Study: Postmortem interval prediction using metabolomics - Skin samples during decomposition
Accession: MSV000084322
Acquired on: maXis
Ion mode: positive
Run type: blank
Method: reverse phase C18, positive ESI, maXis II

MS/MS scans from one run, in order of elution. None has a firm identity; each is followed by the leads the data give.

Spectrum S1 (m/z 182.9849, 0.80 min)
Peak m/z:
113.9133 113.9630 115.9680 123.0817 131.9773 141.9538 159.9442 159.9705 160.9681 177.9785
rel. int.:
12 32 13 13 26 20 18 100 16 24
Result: Likely inorganic or metal-containing ion. Estimated probability 0.80.

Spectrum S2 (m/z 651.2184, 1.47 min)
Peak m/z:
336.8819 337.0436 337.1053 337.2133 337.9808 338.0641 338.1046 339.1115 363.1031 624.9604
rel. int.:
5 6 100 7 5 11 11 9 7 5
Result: Tentative composition C36H36NaO10+. Estimated probability 0.62.

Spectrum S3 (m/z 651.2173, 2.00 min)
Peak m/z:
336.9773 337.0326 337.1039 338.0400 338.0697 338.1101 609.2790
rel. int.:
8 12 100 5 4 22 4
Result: Tentative composition C36H36NaO10+. Estimated probability 0.62.

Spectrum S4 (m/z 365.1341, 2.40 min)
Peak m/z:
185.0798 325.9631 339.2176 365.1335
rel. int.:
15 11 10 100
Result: The ion is C20H22NaO5+. This ion alone may not settle the call.

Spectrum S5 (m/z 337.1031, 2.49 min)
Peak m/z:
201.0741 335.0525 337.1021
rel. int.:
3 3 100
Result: Tentative composition C18H18NaO5+. This ion alone may not settle the call.

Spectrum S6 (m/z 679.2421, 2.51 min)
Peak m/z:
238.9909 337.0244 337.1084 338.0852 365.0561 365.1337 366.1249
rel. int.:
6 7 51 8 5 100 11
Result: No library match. Candidate ion formulas, none certain: C29H43O18+ 0.32.

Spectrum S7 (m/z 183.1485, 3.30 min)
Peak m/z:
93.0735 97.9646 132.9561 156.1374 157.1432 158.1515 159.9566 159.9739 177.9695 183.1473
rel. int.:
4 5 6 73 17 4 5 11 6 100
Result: Ion C10H19N2O+, likely [M+H]+ of C10H18N2O; structure open. This scan alone may not settle the call. Estimated probability 0.91.
Annotated peaks: m/z 183.1473 precursor; m/z 156.1374 C9H18NO+ (loss of HCN)

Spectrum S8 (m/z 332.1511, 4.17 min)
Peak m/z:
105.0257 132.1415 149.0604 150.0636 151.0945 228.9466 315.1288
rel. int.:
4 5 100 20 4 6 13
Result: The ion is C18H22NO5+. This scan alone may not settle the call. Estimated probability 0.93.
Chance of each structure for C18H18O5 [M+NH4]+: Diethylene glycol dibenzoate, O=C(OCCOCCOC(=O)c1ccccc1)c1ccccc1, p=0.30; not listed, p=0.70
Annotated peaks: m/z 149.0604 C9H9O2+

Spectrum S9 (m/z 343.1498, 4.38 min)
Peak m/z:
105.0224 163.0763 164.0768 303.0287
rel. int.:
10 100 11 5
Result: [M+H]+ of C20H22O5; best candidate, uncertain: Di(propylene glycol) dibenzoate, CC(COCC(C)OC(=O)c1ccccc1)OC(=O)c1ccccc1. This scan alone may not settle the call. Estimated probability 0.56.
Chance of each structure for C20H22O5 [M+H]+: Di(propylene glycol) dibenzoate, CC(COCC(C)OC(=O)c1ccccc1)OC(=O)c1ccccc1, p=0.56; 2-(2-benzoyloxypropoxy)propyl benzoate, CC(COC(=O)c1ccccc1)OCC(C)OC(=O)c1ccccc1, p=0.05; 3-(3-benzoyloxypropoxy)propyl benzoate, O=C(OCCCOCCCOC(=O)c1ccccc1)c1ccccc1, p=0.04; not listed, p=0.35
Annotated peaks: m/z 163.0763 C10H11O2+

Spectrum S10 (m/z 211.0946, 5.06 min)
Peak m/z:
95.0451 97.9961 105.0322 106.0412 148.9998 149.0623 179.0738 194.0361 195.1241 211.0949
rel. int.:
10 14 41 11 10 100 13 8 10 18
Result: The ion is C11H15O4+. This scan alone may not settle the call. Some main peaks are unassigned, so the spectrum may be mixed.

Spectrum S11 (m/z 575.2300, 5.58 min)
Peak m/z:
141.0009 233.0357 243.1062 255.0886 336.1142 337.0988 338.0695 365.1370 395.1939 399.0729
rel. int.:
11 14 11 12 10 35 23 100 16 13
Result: Tentative composition C31H36NaO9+. This scan alone may not settle the call. Estimated probability 0.55.
Annotated peaks: m/z 255.0886 C12H15O6+; m/z 243.1062 C8H19O8+

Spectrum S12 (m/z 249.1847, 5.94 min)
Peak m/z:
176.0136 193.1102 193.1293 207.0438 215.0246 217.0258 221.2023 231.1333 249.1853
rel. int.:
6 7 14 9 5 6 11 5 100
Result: The ion is C16H25O2+. This scan alone may not settle the call.

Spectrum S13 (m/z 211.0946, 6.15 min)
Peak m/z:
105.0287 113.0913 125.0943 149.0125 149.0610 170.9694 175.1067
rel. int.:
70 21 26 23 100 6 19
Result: [M+H]+ of C11H14O4; best candidate, uncertain: 2-(2-Hydroxyethoxy)ethyl benzoate, O=C(OCCOCCO)c1ccccc1. Some main peaks are unassigned, so the spectrum may be mixed.

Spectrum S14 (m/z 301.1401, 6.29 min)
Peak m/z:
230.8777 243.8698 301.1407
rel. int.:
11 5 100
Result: The ion is C16H22NaO4+. This ion alone may not settle the call.

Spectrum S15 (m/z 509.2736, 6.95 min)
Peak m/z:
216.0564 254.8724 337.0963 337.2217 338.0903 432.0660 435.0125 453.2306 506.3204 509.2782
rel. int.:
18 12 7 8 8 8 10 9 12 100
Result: Tentative composition C29H43NaO4P+. This ion alone may not settle the call.
